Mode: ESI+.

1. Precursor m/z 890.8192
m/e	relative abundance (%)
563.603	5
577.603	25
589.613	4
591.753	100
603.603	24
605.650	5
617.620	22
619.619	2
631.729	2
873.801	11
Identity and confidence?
Best ion formula, uncertain: C56H108NO6+. tR 28.4 min.

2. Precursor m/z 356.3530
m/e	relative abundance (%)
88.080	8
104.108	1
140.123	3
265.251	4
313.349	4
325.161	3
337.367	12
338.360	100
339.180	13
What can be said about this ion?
Ion formula C22H46NO2+; adduct and structure open. Some main peaks are unassigned, so the spectrum may be mixed. tR 28.4 min.

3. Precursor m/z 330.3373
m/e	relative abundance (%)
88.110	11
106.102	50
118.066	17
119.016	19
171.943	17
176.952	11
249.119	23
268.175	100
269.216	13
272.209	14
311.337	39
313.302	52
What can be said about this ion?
Best ion formula, uncertain: C20H44NO2+. Some main peaks are unassigned, so the spectrum may be mixed. tR 28.5 min.

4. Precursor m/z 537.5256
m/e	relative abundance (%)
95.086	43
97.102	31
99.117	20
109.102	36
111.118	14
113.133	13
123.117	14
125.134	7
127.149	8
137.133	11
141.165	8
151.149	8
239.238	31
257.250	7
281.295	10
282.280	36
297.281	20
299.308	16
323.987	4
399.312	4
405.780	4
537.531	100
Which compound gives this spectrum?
Low-mass fragments fit 151.149 C11H19+, 141.165 C10H21+, 137.133 C10H17+, 123.117 C9H15+, 113.133 C8H17+, 111.118 C8H15+, 109.102 C8H13+, 99.117 C7H15+, 97.102 C7H13+, 95.086 C7H11+. No confident formula. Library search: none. tR 28.6 min.

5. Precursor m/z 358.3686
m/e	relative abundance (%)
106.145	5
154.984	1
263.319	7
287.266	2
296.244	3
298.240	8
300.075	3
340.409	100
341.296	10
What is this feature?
Best ion formula, uncertain: C22H48NO2+. Some main peaks are unassigned, so the spectrum may be mixed. tR 28.6 min.

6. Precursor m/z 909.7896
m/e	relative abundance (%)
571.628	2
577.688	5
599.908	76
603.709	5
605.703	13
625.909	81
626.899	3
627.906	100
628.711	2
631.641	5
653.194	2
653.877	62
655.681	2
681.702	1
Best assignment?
Ion formula C57H106NaO6+; adduct and structure open. A better scan would help confirm this. Some main peaks are unassigned, so the spectrum may be mixed. tR 28.6 min.

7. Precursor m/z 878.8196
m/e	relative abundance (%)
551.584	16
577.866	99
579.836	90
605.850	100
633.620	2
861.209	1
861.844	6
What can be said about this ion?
Best ion formula, uncertain: C55H108NO6+. Some main peaks are unassigned, so the spectrum may be mixed. tR 28.7 min.

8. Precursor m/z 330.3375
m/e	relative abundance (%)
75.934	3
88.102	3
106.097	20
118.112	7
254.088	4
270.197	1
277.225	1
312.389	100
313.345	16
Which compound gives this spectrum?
Best ion formula, uncertain: C20H44NO2+. A better scan would help confirm this. Some main peaks are unassigned, so the spectrum may be mixed. tR 28.7 min.

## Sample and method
Organism or sample type: Homo sapiens
Mass spectrometer: LTQ Orbitrap Velos
Sample: time: 48 h; material: cells; treatment: viral protein N plasmid; strain: HEK293T
Title: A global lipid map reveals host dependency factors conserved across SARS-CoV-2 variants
